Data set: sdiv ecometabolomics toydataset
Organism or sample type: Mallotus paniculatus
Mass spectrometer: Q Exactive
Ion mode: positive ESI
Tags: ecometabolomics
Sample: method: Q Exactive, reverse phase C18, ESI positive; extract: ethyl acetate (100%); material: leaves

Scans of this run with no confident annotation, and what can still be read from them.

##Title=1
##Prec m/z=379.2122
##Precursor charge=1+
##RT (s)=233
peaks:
379.2118:100 [precursor]  361.2012:51 [C21H29O5+]  289.1438:50 [C17H21O4+]  271.1331:48  307.1540:38 [C17H23O5+]
217.0861:22 [C13H13O3+]  343.1902:15 [C21H27O4+]  235.0968:10 [C13H15O4+]  243.1394:8 [C16H19O2+]  57.0710:7 [C4H9+]
229.0868:6  325.1801:5 [C21H25O3+]  229.1223:5 [C15H17O2+]  85.0655:4 [C5H9O+]  285.1498:4 [C18H21O3+]
303.1589:4 [C18H23O4+]  221.0809:3 [C12H13O4+]  297.1843:3 [C20H25O2+]
END
Likely formula C21H30O6 ([M+H]+, ion C21H31O6+).

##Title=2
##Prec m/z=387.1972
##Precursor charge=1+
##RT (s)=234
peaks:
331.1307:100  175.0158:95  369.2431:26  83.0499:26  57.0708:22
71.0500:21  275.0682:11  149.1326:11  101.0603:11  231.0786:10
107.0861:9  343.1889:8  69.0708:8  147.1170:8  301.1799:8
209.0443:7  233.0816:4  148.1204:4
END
Low-mass fragments fit 149.1326 C11H17+, 147.1170 C11H15+, 107.0861 C8H11+, 101.0603 C5H9O2+, 83.0499 C5H7O+, 71.0500 C4H7O+, 69.0708 C5H9+, 57.0708 C4H9+. No confident formula. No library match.

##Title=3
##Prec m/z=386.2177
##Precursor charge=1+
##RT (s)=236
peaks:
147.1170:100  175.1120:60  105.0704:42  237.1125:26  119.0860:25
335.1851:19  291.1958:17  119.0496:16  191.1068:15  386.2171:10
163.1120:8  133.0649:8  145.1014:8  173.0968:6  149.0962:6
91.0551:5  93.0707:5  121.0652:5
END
Candidate ion formulas, none certain: C19H32NO7+ (score 0.80, explains 100%). Top candidate: [M+NH4]+ of C19H28O7. Assuming C19H32NO7+: peaks explained: 291.1958 C18H27O3+, 237.1125 C13H17O4+, 191.1068 C12H15O2+, 175.1120 C12H15O+, 173.0968 C12H13O+, 163.1120 C11H15O+, 149.0962 C10H13O+, 147.1170 C11H15+, 145.1014 C11H13+, 133.0649 C9H9O+, 121.0652 C8H9O+, 119.0860 C9H11+, 119.0496 C8H7O+, 105.0704 C8H9+, 93.0707 C7H9+, 91.0551 C7H7+. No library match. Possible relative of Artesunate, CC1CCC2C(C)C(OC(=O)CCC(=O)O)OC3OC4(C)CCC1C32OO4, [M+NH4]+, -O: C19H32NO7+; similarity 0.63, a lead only.
